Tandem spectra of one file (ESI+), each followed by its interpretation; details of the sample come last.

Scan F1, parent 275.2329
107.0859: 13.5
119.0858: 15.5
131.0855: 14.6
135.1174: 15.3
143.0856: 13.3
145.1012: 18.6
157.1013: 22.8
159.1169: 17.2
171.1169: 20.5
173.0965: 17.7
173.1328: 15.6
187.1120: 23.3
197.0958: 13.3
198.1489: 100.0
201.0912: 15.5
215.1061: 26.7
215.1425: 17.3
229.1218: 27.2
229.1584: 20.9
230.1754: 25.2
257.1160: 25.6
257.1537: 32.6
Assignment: Tentative composition C14H31N2O3+. This ion alone may not settle the call. Some main peaks are unassigned, so the spectrum may be mixed. It comes off at 7.5 min.

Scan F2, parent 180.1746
81.0705: 8.0 "C6H9+ (loss of C6H13N)"
93.0700: 4.9 "C7H9+ (loss of C5H13N)"
95.0860: 6.3 "C7H11+ (loss of C5H11N)"
96.0811: 4.2 "C6H10N+ (loss of C6H12)"
97.1015: 4.1 "C7H13+ (loss of C5H9N)"
97.9918: 9.7
107.0860: 9.5 "C8H11+ (loss of C4H11N)"
110.0603: 10.7
110.0970: 6.4 "C7H12N+ (loss of C5H10)"
112.0505: 8.6
116.0022: 8.4
121.1016: 9.1 "C9H13+ (loss of C3H9N)"
122.1571: 3.5
124.1122: 3.9 "C8H14N+ (loss of C4H8)"
139.9316: 3.5
153.0777: 6.5
163.1481: 6.5 "C12H19+ (loss of NH3)"
180.1746: 100.0 "C12H22N+ (precursor)"
Assignment: The ion is C12H22N+. Possibly formed in the source. It comes off at 9.1 min.

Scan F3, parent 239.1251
81.0707: 37.2 "C6H9+ (loss of C5H11NaO4)"
95.0863: 30.5 "C7H11+ (loss of C4H9NaO4)"
105.0703: 33.2 "C8H9+ (loss of C3H11NaO4)"
107.0859: 24.1 "C8H11+ (loss of C3H9NaO4)"
109.1016: 33.1 "C8H13+ (loss of C3H7NaO4)"
119.0857: 50.1 "C9H11+ (loss of C2H9NaO4)"
121.1015: 41.1 "C9H13+ (loss of C2H7NaO4)"
123.0807: 76.1 "C8H11O+ (loss of C3H9NaO3)"
123.1171: 23.3 "C9H15+ (loss of C2H5NaO4)"
133.1012: 44.7 "C10H13+ (loss of CH7NaO4)"
137.0961: 32.2 "C9H13O+ (loss of C2H7NaO3)"
161.0965: 26.1 "C11H13O+ (loss of H7NaO3)"
161.1324: 90.1
165.0908: 50.2 "C10H13O2+ (loss of CH7NaO2)"
179.1063: 47.4 "C11H15O2+ (loss of H5NaO2)"
179.1429: 37.2
189.1278: 29.7
207.1021: 27.9
207.1379: 74.3
221.1177: 41.4
225.0547: 46.9
239.1264: 100.0 "C11H20NaO4+ (precursor)"
Assignment: Tentative composition C11H20NaO4+. It comes off at 9.2 min.

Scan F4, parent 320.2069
81.0706: 28.2 "C6H9+"
85.0654: 36.2 "C5H9O+"
91.0548: 100.0 "C7H7+"
95.0497: 28.6 "C6H7O+"
95.0862: 33.5 "C7H11+"
97.1017: 34.1 "C7H13+"
101.0602: 85.0 "C5H9O2+"
107.0862: 27.1 "C8H11+"
109.1015: 70.9 "C8H13+"
113.0598: 41.5 "C6H9O2+"
119.0856: 35.0 "C9H11+"
123.1172: 28.0 "C9H15+ (loss of C6H15NO6)"
125.0966: 29.9 "C8H13O+ (loss of C7H17NO5)"
129.0548: 87.8 "C6H9O3+ (loss of C9H21NO3)"
133.1014: 43.6 "C10H13+ (loss of C5H17NO6)"
157.1222: 55.4 "C9H17O2+ (loss of C6H13NO4)"
212.2377: 46.5
228.2323: 39.7
239.1655: 28.6 "C14H23O3+ (loss of CH7NO3)"
266.2484: 29.9
285.1851: 70.0
303.1958: 83.3
Assignment: The ion is C15H30NO6+. A better scan would help confirm this. It comes off at 9.7 min.

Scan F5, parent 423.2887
79.0549: 11.6 "C6H7+"
81.0704: 11.6 "C6H9+"
83.0862: 11.9 "C6H11+"
93.0705: 13.8 "C7H9+"
95.0861: 11.5 "C7H11+"
105.0704: 12.3 "C8H9+"
107.0862: 12.9 "C8H11+"
109.0650: 13.7 "C7H9O+"
111.0444: 11.7 "C6H7O2+"
111.0809: 19.3 "C7H11O+"
119.0860: 17.2 "C9H11+"
123.0804: 17.5 "C8H11O+"
133.1017: 11.9 "C10H13+"
135.0808: 12.5 "C9H11O+"
145.1014: 12.7 "C11H13+"
157.1013: 11.3 "C12H13+"
171.1172: 11.2 "C13H15+"
173.0964: 12.6 "C12H13O+"
240.2323: 100.0 "C15H30NO+ (loss of C5H13NO4S)"
245.1378: 19.2
246.1418: 35.5
405.1932: 17.4
Assignment: Tentative composition C20H43N2O5S+. A better scan would help confirm this. It comes off at 8.5 min.
Chance of each structure for C20H42N2O5S [M+H]+: CCCCCCCCCCCC(=O)NCCC[N+](C)(C)CC(O)CS(=O)(=O)[O-] 25%; none of these 75%

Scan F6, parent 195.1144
83.0861: 1.5 "C6H11+ (loss of C2H9O3P)"
93.0703: 0.9 "C7H9+ (loss of CH11O3P)"
107.0859: 1.1 "C8H11+ (loss of H9O3P)"
111.0209: 1.1 "C2H8O3P+ (loss of C6H12)"
121.0415: 4.5
121.1014: 2.8
123.0207: 2.0 "C3H8O3P+ (loss of C5H12)"
125.0364: 15.5 "C3H10O3P+ (loss of C5H10)"
135.0570: 2.7
135.1169: 1.0
137.0363: 4.9 "C4H10O3P+ (loss of C4H10)"
137.0961: 3.4
139.0519: 15.0 "C4H12O3P+ (loss of C4H8)"
149.1326: 0.9
151.0519: 2.0 "C5H12O3P+ (loss of C3H8)"
153.0675: 6.1 "C5H14O3P+ (loss of C3H6)"
159.0936: 1.0
163.0390: 1.1
167.0832: 1.2 "C6H16O3P+ (loss of C2H4)"
177.1040: 3.9
177.1268: 1.0
195.1145: 100.0 "C8H20O3P+ (precursor)"
Assignment: [M+H]+ of C8H19O3P; a weak lead is Octylphosphonic acid, CCCCCCCCP(=O)(O)O or something close to it. It comes off at 6.8 min.
Chance of each structure for C8H19O3P [M+H]+: Octylphosphonic acid, CCCCCCCCP(=O)(O)O 43%; none of these 57%

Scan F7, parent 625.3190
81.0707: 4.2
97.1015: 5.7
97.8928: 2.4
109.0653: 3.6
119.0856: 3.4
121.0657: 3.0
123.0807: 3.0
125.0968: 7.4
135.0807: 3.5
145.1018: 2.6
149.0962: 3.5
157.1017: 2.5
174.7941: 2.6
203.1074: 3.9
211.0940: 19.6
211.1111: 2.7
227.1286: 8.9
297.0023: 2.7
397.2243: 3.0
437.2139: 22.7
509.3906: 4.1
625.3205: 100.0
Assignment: Small ions: 157.1017 C12H13+, 149.0962 C10H13O+, 145.1018 C11H13+, 135.0807 C9H11O+, 125.0968 C8H13O+, 123.0807 C8H11O+, 119.0856 C9H11+, 109.0653 C7H9O+, 97.1015 C7H13+. Formula: undetermined. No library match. It comes off at 9.6 min.

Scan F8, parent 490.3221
87.0446: 8.6 "C4H7O2+"
89.0603: 93.5 "C4H9O2+"
103.0758: 100.0 "C5H11O2+ (piece *CCOCCOC)"
117.0913: 4.0
131.0704: 2.9
133.0860: 62.8 "C6H13O3+"
147.1016: 36.1 "C7H15O3+ (piece *CCOCCOCCOC)"
177.1122: 15.1 "C8H17O4+"
221.1376: 2.4
391.1363: 2.1
437.1380: 3.0
473.2958: 10.0 "C21H45O11+ (loss of NH3)"
Assignment: [M+NH4]+ of C21H44O11, probably COCCOCCOCCOCCOCCOCCOCCOCCOCCOCCO. Likely class: Organooxygen compounds. It comes off at 4.7 min.
Chance of each structure for C21H44O11 [M+NH4]+: COCCOCCOCCOCCOCCOCCOCCOCCOCCOCCO 75%; none of these 25%

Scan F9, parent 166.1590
81.0704: 7.8 "C6H9+ (loss of C5H11N)"
82.0656: 4.6 "C5H8N+ (loss of C6H12)"
83.0861: 2.9 "C6H11+ (loss of C5H9N)"
93.0702: 9.6 "C7H9+ (loss of C4H11N)"
95.0861: 7.2 "C7H11+ (loss of C4H9N)"
96.0811: 3.0 "C6H10N+ (loss of C5H10)"
102.9141: 2.5
107.0860: 7.9 "C8H11+ (loss of C3H9N)"
108.0810: 2.8 "C7H10N+ (loss of C4H10)"
109.1016: 4.6 "C8H13+ (loss of C3H7N)"
110.8517: 2.9
120.0809: 13.0
121.1015: 6.6 "C9H13+ (loss of C2H7N)"
124.0870: 9.0
125.0822: 5.9
138.0909: 3.5
149.1328: 7.1 "C11H17+ (loss of NH3)"
156.1020: 2.5
166.1590: 100.0 "C11H20N+ (precursor)"
Assignment: The ion is C11H20N+. Possibly formed in the source. It comes off at 8.3 min.

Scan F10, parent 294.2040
81.0701: 5.4 "C6H9+"
107.0855: 7.4 "C8H11+ (loss of C7H18NNaO3)"
121.1010: 8.4 "C9H13+ (loss of C6H16NNaO3)"
133.1008: 7.4 "C10H13+ (loss of C5H16NNaO3)"
145.1009: 5.6 "C11H13+ (loss of C4H16NNaO3)"
147.1168: 5.9 "C11H15+ (loss of C4H14NNaO3)"
161.0956: 9.6 "C11H13O+ (loss of C4H16NNaO2)"
171.1161: 8.3
187.1470: 6.1
189.1268: 15.1
191.1058: 7.8
203.1059: 9.3
207.1371: 10.8
217.1214: 6.8
221.1175: 15.4
231.1369: 7.4
259.1317: 7.0
259.1695: 12.9
276.1636: 7.8
277.1422: 9.5
277.1783: 20.3 "C15H26NaO3+ (loss of NH3)"
294.2031: 100.0 "C15H29NNaO3+ (precursor)"
Assignment: Tentative composition C15H29NNaO3+. This ion alone may not settle the call. It comes off at 8.9 min.

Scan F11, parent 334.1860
79.0549: 18.8 "C6H7+"
81.0705: 18.3 "C6H9+"
85.0654: 13.9 "C5H9O+"
93.0704: 15.9 "C7H9+"
95.0860: 27.2 "C7H11+"
97.0653: 100.0 "C6H9O+"
99.0445: 18.2 "C5H7O2+"
101.0602: 37.5 "C5H9O2+"
109.0651: 33.7 "C7H9O+"
111.0445: 20.9 "C6H7O2+"
111.0809: 20.2 "C7H11O+"
113.0601: 43.4 "C6H9O2+"
115.0756: 20.9 "C6H11O2+"
123.0807: 29.5 "C8H11O+"
131.0705: 26.9 "C6H11O3+"
137.0962: 14.8 "C9H13O+ (loss of C6H15NO6)"
149.0599: 21.8 "C9H9O2+ (loss of C6H19NO5)"
169.0861: 28.1 "C9H13O3+ (loss of C6H15NO4)"
299.1641: 14.0
316.1585: 16.6
317.1387: 18.3
317.1750: 16.3
Assignment: Ion C15H28NO7+, likely [M+NH4]+ of C15H24O7; structure open. It comes off at 6.9 min.
Chance of each structure for C15H24O7 [M+NH4]+: CC1(C)OCC(C2OC(C)(C)OC2C2OC(C)(C)OC2=O)O1 11%; none of these 89%

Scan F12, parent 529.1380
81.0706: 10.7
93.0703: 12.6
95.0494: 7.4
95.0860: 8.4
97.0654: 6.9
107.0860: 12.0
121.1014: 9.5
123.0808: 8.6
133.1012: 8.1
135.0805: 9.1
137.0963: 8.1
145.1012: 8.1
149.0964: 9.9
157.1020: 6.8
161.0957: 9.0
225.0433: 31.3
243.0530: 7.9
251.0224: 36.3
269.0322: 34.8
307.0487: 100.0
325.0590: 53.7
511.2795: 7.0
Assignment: Small ions: 157.1020 C12H13+, 149.0964 C10H13O+, 145.1012 C11H13+, 137.0963 C9H13O+, 135.0805 C9H11O+, 133.1012 C10H13+, 123.0808 C8H11O+, 121.1014 C9H13+, 107.0860 C8H11+, 97.0654 C6H9O+, 95.0860 C7H11+, 95.0494 C6H7O+, 93.0703 C7H9+. Formula: undetermined. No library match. It comes off at 8.9 min.

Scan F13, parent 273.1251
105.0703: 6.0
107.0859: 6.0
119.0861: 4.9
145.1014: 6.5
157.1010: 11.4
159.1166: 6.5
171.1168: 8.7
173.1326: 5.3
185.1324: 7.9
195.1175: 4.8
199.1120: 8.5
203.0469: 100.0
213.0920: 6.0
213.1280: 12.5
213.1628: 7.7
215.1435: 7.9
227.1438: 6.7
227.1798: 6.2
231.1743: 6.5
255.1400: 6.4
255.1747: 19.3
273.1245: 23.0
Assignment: Small ions: 173.1326 C13H17+, 171.1168 C13H15+, 145.1014 C11H13+, 107.0859 C8H11+, 105.0703 C8H9+. Candidate ion formulas, none certain: C13H22O4P+, score 0.14. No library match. It comes off at 9.8 min.

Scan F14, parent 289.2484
95.0859: 8.0 "C7H11+ (loss of C8H22N2O3)"
119.0859: 11.3 "C9H11+ (loss of C6H22N2O3)"
133.1015: 10.2 "C10H13+ (loss of C5H20N2O3)"
145.1012: 10.8 "C11H13+ (loss of C4H20N2O3)"
147.0805: 8.8 "C10H11O+ (loss of C5H22N2O2)"
149.1327: 10.5 "C11H17+ (loss of C4H16N2O3)"
157.1012: 9.5 "C12H13+ (loss of C3H20N2O3)"
159.1169: 13.2
171.1170: 8.9
173.0962: 11.9
187.1117: 12.5
197.1322: 8.1
201.1272: 8.3
212.1645: 100.0 "C12H22NO2+ (loss of C3H11NO)"
229.1216: 13.6
229.1585: 12.4
243.1376: 14.3
243.1745: 15.7
244.1906: 20.0 "C13H26NO3+ (loss of C2H7N)"
245.1717: 8.9
271.1336: 11.9
271.1700: 29.3
Assignment: Tentative composition C15H33N2O3+. It comes off at 8.3 min.

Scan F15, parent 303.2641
81.0705: 3.4
83.0861: 2.2
95.0861: 2.8
107.0859: 2.9
121.1014: 2.6
163.1481: 9.2 "C12H19+ (loss of C4H16N2O3)"
173.1326: 3.9
180.1747: 10.9
181.1586: 5.0
198.1854: 2.3
208.1696: 4.8 "C13H22NO+ (loss of C3H13NO2)"
226.1802: 100.0 "C13H24NO2+ (loss of C3H11NO)"
258.2063: 17.6 "C14H28NO3+ (loss of C2H7N)"
259.1904: 11.1
285.1485: 2.5
Assignment: Tentative composition C16H35N2O3+. It comes off at 9.1 min.

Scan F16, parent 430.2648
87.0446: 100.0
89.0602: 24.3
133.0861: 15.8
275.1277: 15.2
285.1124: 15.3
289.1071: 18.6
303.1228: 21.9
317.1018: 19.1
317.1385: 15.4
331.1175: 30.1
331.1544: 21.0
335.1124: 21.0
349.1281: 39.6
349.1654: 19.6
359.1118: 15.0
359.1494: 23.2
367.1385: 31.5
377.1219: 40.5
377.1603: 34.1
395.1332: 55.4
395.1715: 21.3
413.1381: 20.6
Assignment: Ion C18H40NO10+, likely [M+NH4]+ of C18H36O10; structure open. Some main peaks are unassigned, so the spectrum may be mixed. It comes off at 4.6 min.

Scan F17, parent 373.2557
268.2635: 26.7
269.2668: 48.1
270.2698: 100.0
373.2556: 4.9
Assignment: The ion is C18H38NaO6+. This ion alone may not settle the call. Some main peaks are unassigned, so the spectrum may be mixed. It comes off at 9.6 min.

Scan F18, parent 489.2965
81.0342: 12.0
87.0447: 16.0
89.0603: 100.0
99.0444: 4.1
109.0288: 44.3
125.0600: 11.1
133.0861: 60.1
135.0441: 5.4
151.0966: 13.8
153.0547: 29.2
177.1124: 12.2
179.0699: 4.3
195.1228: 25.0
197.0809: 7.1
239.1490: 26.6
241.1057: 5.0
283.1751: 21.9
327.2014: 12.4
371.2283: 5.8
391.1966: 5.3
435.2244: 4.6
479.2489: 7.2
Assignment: Small ions: 153.0547 C8H9O3+, 151.0966 C6H15O4+, 133.0861 C6H13O3+, 125.0600 C7H9O2+, 109.0288 C6H5O2+, 89.0603 C4H9O2+, 87.0447 C4H7O2+. Possible markers: 133.0861 (polyethylene glycol unit), 89.0603 (polyethylene glycol unit). Candidate ion formulas, none certain: C25H46O7P+, score 0.16. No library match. It comes off at 4.9 min.

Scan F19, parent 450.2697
93.0705: 26.8 "C7H9+"
95.0862: 27.1 "C7H11+"
97.1017: 26.1 "C7H13+"
99.0446: 26.3 "C5H7O2+"
107.0858: 32.1 "C8H11+"
125.0961: 37.2 "C8H13O+"
135.0808: 25.6 "C9H11O+"
171.1171: 27.0 "C13H15+"
189.1125: 44.1 "C9H17O4+"
227.1267: 64.4
245.1381: 100.0 "C12H21O5+"
337.1805: 28.9
355.1909: 27.2
369.2068: 33.8
373.1649: 24.3
387.1728: 29.8
387.2220: 38.5
397.1982: 39.2
401.1553: 26.8
415.1626: 45.0
415.2163: 76.2
433.1769: 52.1
Assignment: Tentative composition C21H40NO9+. It comes off at 7.9 min.

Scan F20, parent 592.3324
83.0497: 5.4 "C5H7O+"
89.0601: 8.9 "C4H9O2+"
95.0862: 4.1 "C7H11+"
97.0650: 4.7 "C6H9O+"
97.1019: 4.5 "C7H13+"
107.0858: 4.8 "C8H11+"
109.1016: 7.1 "C8H13+"
111.0444: 22.9 "C6H7O2+"
111.0808: 5.7 "C7H11O+"
115.0758: 6.7 "C6H11O2+"
119.0857: 4.4 "C9H11+"
125.0966: 5.7 "C8H13O+"
129.0545: 11.4 "C6H9O3+"
133.0862: 5.2 "C6H13O3+"
143.0703: 12.0 "C7H11O3+"
161.0811: 4.4 "C7H13O4+"
184.0735: 23.6 "C9H12O4+•"
215.1278: 100.0 "C11H19O4+"
373.2232: 4.7 "C19H33O7+"
415.2319: 32.2
429.2493: 6.3 "C22H37O8+ (loss of C6H13NO4)"
495.3901: 4.6
Assignment: Tentative composition C28H50NO12+. This spectrum alone may not be enough to confirm it. It comes off at 10.3 min.

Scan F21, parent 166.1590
81.0707: 12.9 "C6H9+ (loss of C5H11N)"
82.0657: 4.5 "C5H8N+ (loss of C6H12)"
93.0706: 13.1 "C7H9+ (loss of C4H11N)"
95.0499: 4.7
95.0862: 5.8 "C7H11+ (loss of C4H9N)"
96.0813: 8.5 "C6H10N+ (loss of C5H10)"
100.9676: 4.1
107.0860: 19.7 "C8H11+ (loss of C3H9N)"
110.0968: 8.0 "C7H12N+ (loss of C4H8)"
120.0810: 21.1
120.0890: 9.7
121.1018: 5.9 "C9H13+ (loss of C2H7N)"
124.0764: 6.7
124.0865: 9.4
138.0550: 7.5
138.1293: 7.0
138.1407: 6.6
142.9793: 4.9
148.0759: 9.9
149.1332: 9.3 "C11H17+ (loss of NH3)"
166.1590: 100.0 "C11H20N+ (precursor)"
Assignment: The ion is C11H20N+. Possibly formed in the source. It comes off at 6.6 min.

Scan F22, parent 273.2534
117.0703: 2.8
144.0443: 2.1
155.1431: 2.4
157.1012: 2.3
171.1169: 2.2
175.0155: 8.9
187.0155: 9.6
212.2009: 100.0 "C13H26NO+ (loss of C2H7NO)"
213.1272: 2.1
215.0467: 13.7
227.1427: 2.1
255.1008: 4.1
255.1384: 2.4
273.2544: 10.3 "C15H33N2O2+ (precursor)"
Assignment: Tentative composition C15H33N2O2+. This spectrum alone may not be enough to confirm it. It comes off at 7.3 min.

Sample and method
Source given for the study: environmental samples
Acquired on: Q Exactive
Preparation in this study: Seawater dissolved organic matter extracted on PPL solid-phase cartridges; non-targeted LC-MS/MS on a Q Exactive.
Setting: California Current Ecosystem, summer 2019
Extract: PPL solid-phase extraction
Material: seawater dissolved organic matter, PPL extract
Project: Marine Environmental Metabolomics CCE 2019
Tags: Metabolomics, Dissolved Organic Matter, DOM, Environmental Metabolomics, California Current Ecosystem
